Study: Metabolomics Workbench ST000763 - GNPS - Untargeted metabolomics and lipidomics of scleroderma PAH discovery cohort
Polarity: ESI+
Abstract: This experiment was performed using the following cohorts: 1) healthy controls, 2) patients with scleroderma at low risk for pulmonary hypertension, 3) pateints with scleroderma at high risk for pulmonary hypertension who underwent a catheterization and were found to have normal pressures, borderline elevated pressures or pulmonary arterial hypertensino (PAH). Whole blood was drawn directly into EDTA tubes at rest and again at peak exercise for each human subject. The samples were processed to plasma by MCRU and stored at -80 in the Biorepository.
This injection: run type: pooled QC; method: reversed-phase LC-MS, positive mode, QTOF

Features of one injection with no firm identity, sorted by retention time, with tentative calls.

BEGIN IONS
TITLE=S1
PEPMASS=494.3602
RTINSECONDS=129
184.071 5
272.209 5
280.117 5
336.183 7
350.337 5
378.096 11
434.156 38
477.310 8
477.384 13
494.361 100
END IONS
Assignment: Ion formula probably C25H53NO6P+.

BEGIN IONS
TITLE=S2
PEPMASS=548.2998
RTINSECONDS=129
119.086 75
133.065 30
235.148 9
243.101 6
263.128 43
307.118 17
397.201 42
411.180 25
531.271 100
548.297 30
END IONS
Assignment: C33H42NO6+; most likely C33H38O6 as [M+NH4]+. No structure assigned.
Peak formulas, by exact mass: 548.297 precursor | 531.271 C33H39O6+ (NH3 lost) | 411.180 C24H27O6+ (C9H15N lost) | 397.201 C24H29O5+ (C9H13NO lost) | 307.118 C16H19O6+ | 263.128 C15H19O4+ | 243.101 C15H15O3+ | 235.148 C18H19+ | 133.065 C9H9O+ | 119.086 C9H11+

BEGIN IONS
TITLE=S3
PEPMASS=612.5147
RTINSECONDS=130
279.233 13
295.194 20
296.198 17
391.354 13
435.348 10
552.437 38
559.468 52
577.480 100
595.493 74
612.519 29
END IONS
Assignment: C36H70NO6+; most likely C36H66O6 as [M+NH4]+. No structure assigned.
Peak formulas, by exact mass: 612.519 precursor | 595.493 C36H67O6+ (NH3 lost) | 577.480 C36H65O5+ (H2O + NH3 lost) | 552.437 C33H60O6+• | 296.198 C17H28O4+• | 279.233 C18H31O2+

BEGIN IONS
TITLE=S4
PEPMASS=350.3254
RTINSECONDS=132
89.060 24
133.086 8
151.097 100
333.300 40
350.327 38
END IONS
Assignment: [M+NH4]+ of C19H40O4; a weak lead is 2-[2-(2-tridecoxyethoxy)ethoxy]ethanol, CCCCCCCCCCCCCOCCOCCOCCO or something close to it. Class: Organooxygen compounds.
Ranked candidates for C19H40O4 [M+NH4]+: 2-[2-(2-tridecoxyethoxy)ethoxy]ethanol, CCCCCCCCCCCCCOCCOCCOCCO 51% | none of these 49%
Peak formulas, by exact mass: 350.327 precursor | 333.300 C19H41O4+ (NH3 lost) | 151.097 C6H15O4+ (C13H29N lost)

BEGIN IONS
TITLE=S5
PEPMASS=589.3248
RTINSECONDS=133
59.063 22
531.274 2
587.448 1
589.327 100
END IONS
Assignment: Ion formula probably C35H45N2O6+. Another ion of the same compound would help confirm this.

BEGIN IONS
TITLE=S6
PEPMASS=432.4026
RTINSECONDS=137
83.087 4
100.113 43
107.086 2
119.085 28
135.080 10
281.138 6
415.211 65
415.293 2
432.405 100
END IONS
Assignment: Ion formula probably C25H54NO4+.
Peak formulas, by exact mass: 432.405 precursor | 135.080 C9H11O+ | 119.085 C9H11+ | 100.113 C6H14N+

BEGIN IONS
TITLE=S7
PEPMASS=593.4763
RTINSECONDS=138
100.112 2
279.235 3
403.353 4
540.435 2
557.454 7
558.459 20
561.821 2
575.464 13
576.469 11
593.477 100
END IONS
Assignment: The ion is C36H65O6+. A better scan would help confirm this.

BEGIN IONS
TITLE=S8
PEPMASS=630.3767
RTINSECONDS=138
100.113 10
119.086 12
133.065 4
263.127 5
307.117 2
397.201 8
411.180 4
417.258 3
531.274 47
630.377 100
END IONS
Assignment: Small ions: 119.086 C9H11+. Candidate ion formulas, none certain: C39H52NO6+ (score 0.41, explains 75%).
